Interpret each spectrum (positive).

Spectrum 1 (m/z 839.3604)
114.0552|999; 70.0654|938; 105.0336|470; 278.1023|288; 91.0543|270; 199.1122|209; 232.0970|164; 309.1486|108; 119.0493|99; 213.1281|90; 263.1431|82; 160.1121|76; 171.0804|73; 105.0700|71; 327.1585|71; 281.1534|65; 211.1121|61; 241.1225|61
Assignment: Tentatively CC(=O)OC12COC1CC(O)C1(C)C(=O)C(O)C3=C(C)C(OC(=O)C(O)C(c4ccccc4)N4C(=O)OC(C)(C)C4O)CC(O)(C(OC(=O)c4ccccc4)C21)C3(C)C or a related isomer (C43H51NO15, [M+NH4]+). Class: Prenol lipids. Retention 267 s.
Peaks: 70.0654: C4H8N+; 91.0543: C7H7+; 105.0336: C7H5O+; 105.0700: C8H9+; 114.0552: C5H8NO2+; 119.0493: C8H7O+; 160.1121: C11H14N+; 171.0804: C12H11O+; 199.1122: C14H15O+; 211.1121: C15H15O+; 213.1281: C15H17O+; 232.0970: C13H14NO3+; 241.1225: C16H17O2+; 263.1431: C19H19O+; 278.1023: C14H16NO5+; 281.1534: C19H21O2+; 309.1486: C20H21O3+; 327.1585: C20H23O4+
Chance of each structure for C43H51NO15 [M+NH4]+: CC(=O)OC12COC1CC(O)C1(C)C(=O)C(O)C3=C(C)C(OC(=O)C(O)C(c4ccccc4)N4C(=O)OC(C)(C)C4O)CC(O)(C(OC(=O)c4ccccc4)C21)C3(C)C: 0.28; other: 0.72

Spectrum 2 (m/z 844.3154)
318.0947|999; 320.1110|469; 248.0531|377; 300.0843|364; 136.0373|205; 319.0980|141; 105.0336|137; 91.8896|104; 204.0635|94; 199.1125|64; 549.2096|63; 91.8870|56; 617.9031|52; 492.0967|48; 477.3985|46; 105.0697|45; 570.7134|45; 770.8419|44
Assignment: Likely formula C43H51NO15 ([M+Na]+, ion C43H51NNaO15+). Retention 268 s.
Peaks: 105.0336: C7H5O+; 105.0697: C8H9+; 136.0373: C5H7NNaO2+; 199.1125: C14H15O+; 204.0635: C9H11NNaO3+; 248.0531: C10H11NNaO5+; 300.0843: C14H15NNaO5+; 318.0947: C14H17NNaO6+; 320.1110: C14H19NNaO6+; 492.0967: C16H23NNaO15+; 549.2096: C29H34NaO9+
Chance of each structure for C43H51NO15 [M+Na]+: CC(=O)OC12COC1CC(O)C1(C)C(=O)C(O)C3=C(C)C(OC(=O)C(O)C(c4ccccc4)N4C(=O)OC(C)(C)C4O)CC(O)(C(OC(=O)c4ccccc4)C21)C3(C)C: 0.39; CC(=O)OC12COC1CC(O)C1(C)C(=O)C(O)C3=C(C)C(OC(=O)C(O)C(NC(=O)CCCC(=O)O)c4ccccc4)CC(O)(C(OC(=O)c4ccccc4)C21)C3(C)C: 0.05; CC(=O)OC12COC1CC(O)C1(C)C(=O)C(O)C3=C(C)C(OC(=O)C(O)C(NC(=O)OC(C)(C)C=O)c4ccccc4)CC(O)(C(OC(=O)c4ccccc4)C21)C3(C)C: 0.04; other: 0.52

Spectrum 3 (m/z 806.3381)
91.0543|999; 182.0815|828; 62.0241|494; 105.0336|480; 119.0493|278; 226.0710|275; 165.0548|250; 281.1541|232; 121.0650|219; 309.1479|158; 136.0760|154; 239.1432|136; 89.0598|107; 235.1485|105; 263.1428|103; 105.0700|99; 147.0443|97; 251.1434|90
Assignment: Tentatively CC(=O)OC12COC1C1OC1C1(C)C(=O)C(O)C3=C(C)C(OC(=O)C(O)C(NC(=O)OC(C)(C)C)c4ccccc4)CC(O)(C(OC(=O)c4ccccc4)C21)C3(C)C or a related isomer (C43H51NO14, [M+H]+). Class: Prenol lipids. Retention 268 s.
Peaks: 62.0241: CH4NO2+; 89.0598: C4H9O2+; 91.0543: C7H7+; 105.0336: C7H5O+; 105.0700: C8H9+; 119.0493: C8H7O+; 121.0650: C8H9O+; 136.0760: C8H10NO+; 147.0443: C9H7O2+; 165.0548: C9H9O3+; 182.0815: C9H12NO3+; 226.0710: C10H12NO5+; 235.1485: C18H19+; 239.1432: C17H19O+; 251.1434: C18H19O+; 263.1428: C19H19O+; 281.1541: C19H21O2+
Chance of each structure: CC(=O)OC12COC1CC(O)C1(C)C(=O)C(=O)C3=C(C)C(OC(=O)C(O)C(NC(=O)OC(C)(C)C)c4ccccc4)CC(O)(C(OC(=O)c4ccccc4)C21)C3(C)C as [M+H]+: 0.30; Docetaxel Hydroxy tert-Butylcarbamate, CC(=O)OC12COC1CC(O)C1(C)C(=O)C(O)C3=C(C)C(OC(=O)C(O)C(NC(=O)OC(C)(C)CO)c4ccccc4)CC(O)(C(OC(=O)c4ccccc4)C21)C3(C)C as [M+H-H2O]+: 0.05; CC(=O)OC12COC1CC(O)C1(C)C(=O)C(O)C3=C(C)C(OC(=O)C(O)C(NC(=O)OC(C)(C)C)c4ccccc4)CC4(O)C3(C)CC4(OC(=O)c3ccccc3)C21 as [M+H]+: 0.05; CC(=O)OC(C=CC=O)(CO)C1C(C)=C(O)C(=O)C2=C(C)C(OC(=O)C(O)C(NC(=O)OC(C)(C)C)c3ccccc3)CC(O)(C1OC(=O)c1ccccc1)C2(C)C as [M+H]+: 0.04; CC(=O)OC12COC1C1OC1C1(C)C(=O)C(O)C3=C(C)C(OC(=O)C(O)C(NC(=O)OC(C)(C)C)c4ccccc4)CC(O)(C(OC(=O)c4ccccc4)C21)C3(C)C as [M+H]+: 0.03; other: 0.53

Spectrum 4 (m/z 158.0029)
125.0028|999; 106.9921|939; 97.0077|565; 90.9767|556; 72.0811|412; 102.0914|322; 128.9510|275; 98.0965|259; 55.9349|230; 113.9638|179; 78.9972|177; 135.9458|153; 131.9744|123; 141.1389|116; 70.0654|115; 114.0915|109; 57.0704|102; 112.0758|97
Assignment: No confident match or formula. Retention 271 s.

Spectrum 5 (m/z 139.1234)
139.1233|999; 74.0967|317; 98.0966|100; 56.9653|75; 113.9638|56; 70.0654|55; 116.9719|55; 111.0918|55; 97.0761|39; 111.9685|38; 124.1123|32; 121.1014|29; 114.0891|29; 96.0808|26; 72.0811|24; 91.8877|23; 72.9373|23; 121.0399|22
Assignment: Tentative composition C8H15N2+. The call may need more than this one scan. Retention 274 s.
Peaks: 70.0654: C4H8N+ (loss of C4H7N); 72.0811: C4H10N+ (loss of C4H5N); 74.0967: C4H12N+ (loss of C4H3N); 96.0808: C6H10N+ (loss of C2H5N); 97.0761: C5H9N2+ (loss of C3H6); 98.0966: C6H12N+ (loss of C2H3N); 111.0918: C6H11N2+ (loss of C2H4); 139.1233: C8H15N2+ (precursor)

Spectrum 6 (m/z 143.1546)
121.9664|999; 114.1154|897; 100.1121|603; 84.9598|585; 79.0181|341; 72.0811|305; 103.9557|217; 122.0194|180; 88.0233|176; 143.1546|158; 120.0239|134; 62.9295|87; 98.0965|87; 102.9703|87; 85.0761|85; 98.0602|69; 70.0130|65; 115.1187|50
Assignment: Likely formula C8H18N2 ([M+H]+, ion C8H19N2+). Much of the strong signal is not assigned to this ion. Retention 280 s.

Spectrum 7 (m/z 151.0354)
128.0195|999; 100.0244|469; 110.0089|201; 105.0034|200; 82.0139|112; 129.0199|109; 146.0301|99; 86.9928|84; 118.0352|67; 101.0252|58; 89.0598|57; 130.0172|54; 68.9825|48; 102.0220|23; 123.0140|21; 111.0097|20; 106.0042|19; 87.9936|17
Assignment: Probably not a sample metabolite as such: magnesium adduct ion, MgC5H7N2O2+. Retention 283 s.

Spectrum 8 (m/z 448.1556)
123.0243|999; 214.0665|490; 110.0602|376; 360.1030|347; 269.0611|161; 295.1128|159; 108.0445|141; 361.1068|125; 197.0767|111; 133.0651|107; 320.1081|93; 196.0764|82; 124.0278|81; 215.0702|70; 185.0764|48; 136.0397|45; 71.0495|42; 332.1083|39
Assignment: Tentative composition C26H23FNO5+. Retention 284 s.
Peaks: 71.0495: C4H7O+; 108.0445: C6H6NO+; 110.0602: C6H8NO+; 123.0243: C7H4FO+; 133.0651: C9H9O+; 185.0764: C13H10F+; 197.0767: C14H10F+; 214.0665: C13H9FNO+; 269.0611: C16H10FO3+ (loss of C10H13NO2)

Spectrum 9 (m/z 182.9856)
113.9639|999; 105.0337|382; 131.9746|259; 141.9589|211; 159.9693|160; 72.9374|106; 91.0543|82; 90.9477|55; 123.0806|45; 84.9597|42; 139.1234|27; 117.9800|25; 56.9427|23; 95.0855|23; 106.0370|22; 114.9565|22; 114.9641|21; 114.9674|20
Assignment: Likely inorganic or metal-containing ion. Retention 284 s.

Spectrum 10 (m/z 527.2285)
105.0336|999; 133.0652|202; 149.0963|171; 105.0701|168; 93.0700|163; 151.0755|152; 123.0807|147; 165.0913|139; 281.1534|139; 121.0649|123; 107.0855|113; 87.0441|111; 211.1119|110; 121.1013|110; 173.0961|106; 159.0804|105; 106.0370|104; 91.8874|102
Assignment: Tentative composition C29H35O9+. Class: Prenol lipids. Retention 284 s.
Peaks: 87.0441: C4H7O2+; 93.0700: C7H9+; 105.0336: C7H5O+; 105.0701: C8H9+; 107.0855: C8H11+; 121.0649: C8H9O+; 121.1013: C9H13+; 123.0807: C8H11O+; 133.0652: C9H9O+; 149.0963: C10H13O+; 151.0755: C9H11O2+; 159.0804: C11H11O+; 165.0913: C10H13O2+; 173.0961: C12H13O+; 211.1119: C15H15O+; 281.1534: C19H21O2+
Chance of each structure: 10-Deacetylbaccatin III, CC(=O)OC12COC1CC(O)C1(C)C(=O)C(O)C3=C(C)C(O)CC(O)(C(OC(=O)c4ccccc4)C21)C3(C)C as [M+H-H2O]+: 0.30; CC(=O)OC12COC1CC(O)C1(C)C(=O)CC3=C(C)C(=O)CC(O)(C(OC(=O)c4ccccc4)C21)C3(C)C as [M+H]+: 0.03; other: 0.67

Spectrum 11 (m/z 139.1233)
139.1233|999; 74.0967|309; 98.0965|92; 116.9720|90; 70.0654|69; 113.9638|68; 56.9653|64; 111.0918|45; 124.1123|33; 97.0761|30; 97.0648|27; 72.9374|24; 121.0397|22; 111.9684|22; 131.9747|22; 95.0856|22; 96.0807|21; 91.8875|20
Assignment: Tentative composition C8H15N2+. This scan alone may not settle the call. Retention 288 s.
Peaks: 70.0654: C4H8N+ (loss of C4H7N); 74.0967: C4H12N+ (loss of C4H3N); 95.0856: C7H11+ (loss of CH4N2); 96.0807: C6H10N+ (loss of C2H5N); 97.0761: C5H9N2+ (loss of C3H6); 98.0965: C6H12N+ (loss of C2H3N); 111.0918: C6H11N2+ (loss of C2H4); 139.1233: C8H15N2+ (precursor)

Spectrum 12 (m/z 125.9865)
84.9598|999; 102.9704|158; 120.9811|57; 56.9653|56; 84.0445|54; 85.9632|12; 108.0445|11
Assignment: Probably not a sample metabolite as such: calcium adduct ion, CaC3H4NO2+. Retention 290 s.

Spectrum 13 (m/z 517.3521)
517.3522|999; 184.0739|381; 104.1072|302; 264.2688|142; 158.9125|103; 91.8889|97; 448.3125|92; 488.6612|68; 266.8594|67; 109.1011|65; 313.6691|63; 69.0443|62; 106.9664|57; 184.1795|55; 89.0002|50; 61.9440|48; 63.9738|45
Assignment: Low-mass fragments fit 109.1011 C8H13+, 104.1072 C5H14NO+. Retention 291 s.

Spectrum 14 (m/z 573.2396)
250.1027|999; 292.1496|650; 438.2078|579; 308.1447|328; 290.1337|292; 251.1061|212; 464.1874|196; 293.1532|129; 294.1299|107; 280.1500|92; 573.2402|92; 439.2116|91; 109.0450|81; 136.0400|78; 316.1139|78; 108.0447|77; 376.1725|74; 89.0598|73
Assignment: Likely formula C33H33FN2O6 ([M+H]+, ion C33H34FN2O6+). Class: Pyrroles. Retention 291 s.
Peaks: 108.0447: C6H6NO+; 109.0450: C7H6F+; 250.1027: C17H13FN+; 280.1500: C19H19FN+; 290.1337: C20H17FN+; 292.1496: C20H19FN+; 294.1299: C19H17FNO+; 316.1139: C21H15FNO+; 573.2402: C33H34FN2O6+ (precursor)

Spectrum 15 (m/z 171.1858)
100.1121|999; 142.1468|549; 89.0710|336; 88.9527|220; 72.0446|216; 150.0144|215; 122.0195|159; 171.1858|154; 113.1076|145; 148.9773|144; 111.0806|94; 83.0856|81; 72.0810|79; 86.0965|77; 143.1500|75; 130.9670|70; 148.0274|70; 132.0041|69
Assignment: Likely formula C10H22N2 ([M+H]+, ion C10H23N2+). Retention 292 s.
Peaks: 72.0810: C4H10N+ (loss of C6H13N); 83.0856: C6H11+ (loss of C4H12N2); 86.0965: C5H12N+ (loss of C5H11N); 100.1121: C6H14N+ (loss of C4H9N); 113.1076: C6H13N2+ (loss of C4H10); 171.1858: C10H23N2+ (precursor)

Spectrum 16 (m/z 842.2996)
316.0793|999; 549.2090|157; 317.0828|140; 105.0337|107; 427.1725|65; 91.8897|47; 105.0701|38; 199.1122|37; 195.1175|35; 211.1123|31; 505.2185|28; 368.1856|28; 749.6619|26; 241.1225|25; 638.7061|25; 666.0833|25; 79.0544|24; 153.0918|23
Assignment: Tentatively CC(=O)OC12COC1CC(O)C1(C)C(=O)C(O)C3=C(C)C(OC(=O)C(O)C(c4ccccc4)N4C(=O)OC(C)(C)C4=O)CC(O)(C(OC(=O)c4ccccc4)C21)C3(C)C (C43H49NO15, [M+Na]+). Class: Prenol lipids. Retention 292 s.
Peaks: 105.0337: C7H5O+; 316.0793: C14H15NNaO6+; 427.1725: C22H28NaO7+; 549.2090: C29H34NaO9+
Chance of each structure for C43H49NO15 [M+Na]+: CC(=O)OC12COC1CC(O)C1(C)C(=O)C(O)C3=C(C)C(OC(=O)C(O)C(c4ccccc4)N4C(=O)OC(C)(C)C4=O)CC(O)(C(OC(=O)c4ccccc4)C21)C3(C)C: 0.67; other: 0.33

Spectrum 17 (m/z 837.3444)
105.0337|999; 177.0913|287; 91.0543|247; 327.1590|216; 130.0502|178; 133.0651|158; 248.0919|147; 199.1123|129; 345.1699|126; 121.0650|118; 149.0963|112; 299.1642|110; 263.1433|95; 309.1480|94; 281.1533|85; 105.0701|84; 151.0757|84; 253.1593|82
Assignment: Likely formula C43H49NO15 ([M+NH4]+, ion C43H53N2O15+). Class: Prenol lipids. Retention 293 s.
Peaks: 91.0543: C7H7+; 105.0337: C7H5O+; 105.0701: C8H9+; 121.0650: C8H9O+; 130.0502: C5H8NO3+; 133.0651: C9H9O+; 149.0963: C10H13O+; 151.0757: C9H11O2+; 177.0913: C11H13O2+; 199.1123: C14H15O+; 248.0919: C13H14NO4+; 253.1593: C18H21O+; 263.1433: C19H19O+; 281.1533: C19H21O2+; 299.1642: C19H23O3+; 309.1480: C20H21O3+; 327.1590: C20H23O4+; 345.1699: C20H25O5+
Chance of each structure for C43H49NO15 [M+NH4]+: CC(=O)OC12COC1CC(O)C1(C)C(=O)C(O)C3=C(C)C(OC(=O)C(O)C(c4ccccc4)N4C(=O)OC(C)(C)C4=O)CC(O)(C(OC(=O)c4ccccc4)C21)C3(C)C: 0.48; CC(=O)OC1C(=O)C2(C)C(O)CC3OCC3(OC(C)=O)C2C(OC(=O)c2ccccc2)C2(O)CC(OC(=O)C(O)C(NC(=O)C(C)=O)c3ccccc3)C(C)=C1C2(C)C: 0.05; other: 0.47

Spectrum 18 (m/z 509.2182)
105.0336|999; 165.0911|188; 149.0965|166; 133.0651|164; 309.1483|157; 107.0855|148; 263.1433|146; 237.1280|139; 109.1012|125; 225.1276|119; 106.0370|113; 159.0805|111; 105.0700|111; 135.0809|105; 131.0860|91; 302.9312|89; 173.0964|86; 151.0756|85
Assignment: Low-mass fragments fit 151.0756 C9H11O2+, 149.0965 C10H13O+, 135.0809 C9H11O+, 131.0860 C10H11+, 109.1012 C8H13+, 107.0855 C8H11+, 105.0700 C8H9+. Tentative formulas, best first: C30H29N4O4+ (score 0.18, explains 88%); C29H33O8+ (score 0.09, explains 84%). Retention 293 s.

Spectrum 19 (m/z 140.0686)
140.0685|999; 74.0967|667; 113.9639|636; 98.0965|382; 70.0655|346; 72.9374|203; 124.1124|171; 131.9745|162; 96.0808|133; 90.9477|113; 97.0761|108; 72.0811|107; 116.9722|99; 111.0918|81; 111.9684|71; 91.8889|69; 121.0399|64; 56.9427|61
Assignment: Low-mass fragments fit 72.0811 C4H10N+, 70.0655 C4H8N+. Retention 293 s.

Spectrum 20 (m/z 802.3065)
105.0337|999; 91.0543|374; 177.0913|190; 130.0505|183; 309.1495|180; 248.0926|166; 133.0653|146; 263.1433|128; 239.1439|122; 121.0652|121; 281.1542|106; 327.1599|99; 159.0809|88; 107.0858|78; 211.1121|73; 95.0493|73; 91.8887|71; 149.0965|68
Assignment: Tentative composition C43H48NO14+. Class: Prenol lipids. Retention 294 s.
Peaks: 91.0543: C7H7+; 95.0493: C6H7O+; 105.0337: C7H5O+; 107.0858: C8H11+; 121.0652: C8H9O+; 130.0505: C5H8NO3+; 133.0653: C9H9O+; 149.0965: C10H13O+; 159.0809: C11H11O+; 177.0913: C11H13O2+; 211.1121: C15H15O+; 239.1439: C17H19O+; 248.0926: C13H14NO4+; 263.1433: C19H19O+; 281.1542: C19H21O2+; 309.1495: C20H21O3+; 327.1599: C20H23O4+
Chance of each structure for C43H49NO15 [M+H-H2O]+: CC(=O)OC12COC1CC(O)C1(C)C(=O)C(O)C3=C(C)C(OC(=O)C(O)C(c4ccccc4)N4C(=O)OC(C)(C)C4=O)CC(O)(C(OC(=O)c4ccccc4)C21)C3(C)C: 0.27; other: 0.73

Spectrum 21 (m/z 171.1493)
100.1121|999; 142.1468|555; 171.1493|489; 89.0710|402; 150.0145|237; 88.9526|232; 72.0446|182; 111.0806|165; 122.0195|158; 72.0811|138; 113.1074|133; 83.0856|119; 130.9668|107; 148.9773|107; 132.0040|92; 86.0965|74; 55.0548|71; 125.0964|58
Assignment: Likely formula C9H18N2O ([M+H]+, ion C9H19N2O+). Retention 294 s.
Peaks: 55.0548: C4H7+ (loss of C5H12N2O); 72.0446: C3H6NO+ (loss of C6H13N); 72.0811: C4H10N+ (loss of C5H9NO); 83.0856: C6H11+ (loss of C3H8N2O); 86.0965: C5H12N+ (loss of C4H7NO); 89.0710: C3H9N2O+ (loss of C6H10); 100.1121: C6H14N+ (loss of C3H5NO); 111.0806: C7H11O+ (loss of C2H8N2); 113.1074: C6H13N2+ (loss of C3H6O); 125.0964: C8H13O+ (loss of CH6N2); 171.1493: C9H19N2O+ (precursor)

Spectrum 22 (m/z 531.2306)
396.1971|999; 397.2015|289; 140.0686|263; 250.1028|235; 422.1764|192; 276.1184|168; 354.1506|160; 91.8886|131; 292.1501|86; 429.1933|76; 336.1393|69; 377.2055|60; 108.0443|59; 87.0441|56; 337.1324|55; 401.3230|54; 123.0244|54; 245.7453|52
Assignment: Tentative composition C31H32FN2O5+. Retention 295 s.
Peaks: 87.0441: C4H7O2+; 108.0443: C6H6NO+; 123.0244: C7H4FO+; 250.1028: C17H13FN+; 276.1184: C19H15FN+; 292.1501: C20H19FN+; 354.1506: C21H21FNO3+ (loss of C10H11NO2)

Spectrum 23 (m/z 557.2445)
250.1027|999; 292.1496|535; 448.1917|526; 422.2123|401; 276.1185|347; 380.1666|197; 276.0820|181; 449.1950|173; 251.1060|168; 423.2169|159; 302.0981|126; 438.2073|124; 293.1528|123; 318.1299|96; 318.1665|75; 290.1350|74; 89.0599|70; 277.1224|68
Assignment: Tentatively O-Hydroxyatorvastatin lactone, CC(C)c1c(C(=O)Nc2ccccc2O)c(-c2ccccc2)c(-c2ccc(F)cc2)n1CCC1CC(O)CC(=O)O1 or a related isomer (C33H33FN2O5, [M+H]+). Class: Pyrroles. Retention 298 s.
Peaks: 250.1027: C17H13FN+; 276.1185: C19H15FN+; 290.1350: C20H17FN+; 292.1496: C20H19FN+; 302.0981: C20H13FNO+; 318.1299: C21H17FNO+; 318.1665: C22H21FN+; 380.1666: C23H23FNO3+ (loss of C10H11NO2)
Chance of each structure for C33H33FN2O5 [M+H]+: O-Hydroxyatorvastatin lactone, CC(C)c1c(C(=O)Nc2ccccc2O)c(-c2ccccc2)c(-c2ccc(F)cc2)n1CCC1CC(O)CC(=O)O1: 0.18; P-Hydroxyatorvastatin lactone, CC(C)c1c(C(=O)Nc2ccc(O)cc2)c(-c2ccccc2)c(-c2ccc(F)cc2)n1CCC1CC(O)CC(=O)O1: 0.09; other: 0.73

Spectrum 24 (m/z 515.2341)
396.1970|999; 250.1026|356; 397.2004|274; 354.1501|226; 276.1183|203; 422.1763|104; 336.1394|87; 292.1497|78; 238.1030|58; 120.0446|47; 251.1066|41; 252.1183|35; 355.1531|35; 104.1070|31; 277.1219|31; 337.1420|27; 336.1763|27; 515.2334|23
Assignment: Likely CC(C)c1c(C(=O)Nc2ccccc2)c(-c2ccccc2)c(-c2ccc(F)cc2)n1CCC(O)CC(=O)O (C31H31FN2O4, [M+H]+). Retention 299 s.
Peaks: 120.0446: C7H6NO+; 238.1030: C16H13FN+; 250.1026: C17H13FN+; 276.1183: C19H15FN+; 292.1497: C20H19FN+; 515.2334: C31H32FN2O4+ (precursor)
Chance of each structure for C31H31FN2O4 [M+H]+: CC(C)c1c(C(=O)Nc2ccccc2)c(-c2ccccc2)c(-c2ccc(F)cc2)n1CCC(O)CC(=O)O: 0.71; other: 0.29

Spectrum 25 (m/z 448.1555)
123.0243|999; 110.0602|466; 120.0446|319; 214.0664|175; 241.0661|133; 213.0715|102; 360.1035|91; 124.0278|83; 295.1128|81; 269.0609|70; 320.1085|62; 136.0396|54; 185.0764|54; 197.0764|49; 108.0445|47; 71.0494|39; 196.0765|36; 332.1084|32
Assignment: Tentative composition C26H23FNO5+. Retention 300 s.
Peaks: 108.0445: C6H6NO+; 110.0602: C6H8NO+; 120.0446: C7H6NO+; 123.0243: C7H4FO+; 136.0396: C7H6NO2+; 185.0764: C13H10F+; 197.0764: C14H10F+; 213.0715: C14H10FO+; 320.1085: C20H15FNO2+ (loss of C6H8O3)

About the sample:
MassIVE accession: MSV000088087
